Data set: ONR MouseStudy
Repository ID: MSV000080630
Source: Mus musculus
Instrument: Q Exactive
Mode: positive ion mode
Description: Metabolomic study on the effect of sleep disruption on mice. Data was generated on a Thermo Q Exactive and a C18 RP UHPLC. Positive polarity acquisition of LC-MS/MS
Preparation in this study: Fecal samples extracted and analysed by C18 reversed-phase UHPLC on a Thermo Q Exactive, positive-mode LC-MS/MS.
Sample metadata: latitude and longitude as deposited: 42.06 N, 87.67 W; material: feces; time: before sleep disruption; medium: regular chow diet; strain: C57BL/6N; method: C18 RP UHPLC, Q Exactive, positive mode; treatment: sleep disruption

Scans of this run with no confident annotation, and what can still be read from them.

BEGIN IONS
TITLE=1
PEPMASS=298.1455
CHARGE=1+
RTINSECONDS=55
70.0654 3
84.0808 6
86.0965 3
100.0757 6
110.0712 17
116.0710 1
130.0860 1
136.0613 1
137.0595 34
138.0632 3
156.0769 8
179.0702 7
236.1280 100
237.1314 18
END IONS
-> Ranked ion formulas (unconfirmed): C15H24NO3S+, score 0.19. Small ions: 84.0808 C5H10N+.

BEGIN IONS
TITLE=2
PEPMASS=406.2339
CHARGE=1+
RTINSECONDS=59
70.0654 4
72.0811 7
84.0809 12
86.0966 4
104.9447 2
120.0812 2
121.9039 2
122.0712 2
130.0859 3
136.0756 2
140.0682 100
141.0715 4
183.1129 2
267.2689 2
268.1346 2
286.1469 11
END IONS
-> Small ions: 84.0809 C5H10N+, 72.0811 C4H10N+.

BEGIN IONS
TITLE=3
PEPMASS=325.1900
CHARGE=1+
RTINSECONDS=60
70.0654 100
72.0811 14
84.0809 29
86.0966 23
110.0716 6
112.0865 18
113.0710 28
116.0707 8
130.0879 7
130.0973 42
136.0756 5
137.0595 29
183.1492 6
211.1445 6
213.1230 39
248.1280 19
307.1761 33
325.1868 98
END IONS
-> Small ions: 116.0707 C5H10NO2+, 113.0710 C5H9N2O+, 112.0865 C5H10N3+, 86.0966 C5H12N+, 84.0809 C5H10N+, 72.0811 C4H10N+, 70.0654 C4H8N+.

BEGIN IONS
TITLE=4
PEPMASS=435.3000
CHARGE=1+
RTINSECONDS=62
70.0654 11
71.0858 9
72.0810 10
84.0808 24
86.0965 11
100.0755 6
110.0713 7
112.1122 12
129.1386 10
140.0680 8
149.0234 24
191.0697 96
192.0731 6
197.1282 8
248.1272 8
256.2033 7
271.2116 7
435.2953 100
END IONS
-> Small ions: 129.1386 C7H17N2+, 112.1122 C7H14N+, 86.0965 C5H12N+, 84.0808 C5H10N+, 72.0810 C4H10N+, 71.0858 C5H11+, 70.0654 C4H8N+.

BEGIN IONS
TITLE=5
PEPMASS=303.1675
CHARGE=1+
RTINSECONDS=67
70.0654 21 C4H8N+
72.0811 47 C4H10N+
84.0809 36 C5H10N+
86.0965 10 C5H12N+
105.0699 6 C8H9+ (C7H15N2NaO3 lost)
120.0804 8 C8H10N+ (C7H14NNaO3 lost)
129.1018 18 C6H13N2O+ (C9H11NaO2 lost)
147.1125 7 C6H15N2O2+ (C9H9NaO lost)
154.0510 5
155.1876 5
159.1132 9 C7H15N2O2+ (C8H9NaO lost)
167.0385 4
205.1179 6
238.9848 5
240.1216 7
243.1706 32
244.0263 6
303.1674 100 C15H24N2NaO3+ (precursor)
END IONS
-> C15H24N2NaO3+; most likely C15H24N2O3 as [M+Na]+. No structure assigned. This ion alone may not settle the call. Confidence 0.89.

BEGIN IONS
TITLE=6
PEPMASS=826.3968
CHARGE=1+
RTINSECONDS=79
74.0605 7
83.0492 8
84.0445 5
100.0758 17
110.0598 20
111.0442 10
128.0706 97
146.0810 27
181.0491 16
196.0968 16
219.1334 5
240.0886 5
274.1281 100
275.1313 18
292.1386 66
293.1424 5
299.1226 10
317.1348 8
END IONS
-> Small ions: 146.0810 C6H12NO3+, 84.0445 C4H6NO+, 74.0605 C3H8NO+.

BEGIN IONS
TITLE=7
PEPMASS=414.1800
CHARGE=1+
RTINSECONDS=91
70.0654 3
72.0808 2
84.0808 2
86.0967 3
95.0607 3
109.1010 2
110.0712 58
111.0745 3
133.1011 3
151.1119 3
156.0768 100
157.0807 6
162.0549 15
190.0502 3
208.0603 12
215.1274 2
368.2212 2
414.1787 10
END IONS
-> No confident match or formula.

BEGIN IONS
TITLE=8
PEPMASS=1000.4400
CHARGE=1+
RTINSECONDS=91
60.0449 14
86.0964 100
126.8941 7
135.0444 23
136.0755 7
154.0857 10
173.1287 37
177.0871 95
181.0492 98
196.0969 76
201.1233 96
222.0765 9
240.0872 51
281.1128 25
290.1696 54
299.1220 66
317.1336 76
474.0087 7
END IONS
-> Small ions: 86.0964 C5H12N+, 60.0449 C2H6NO+.
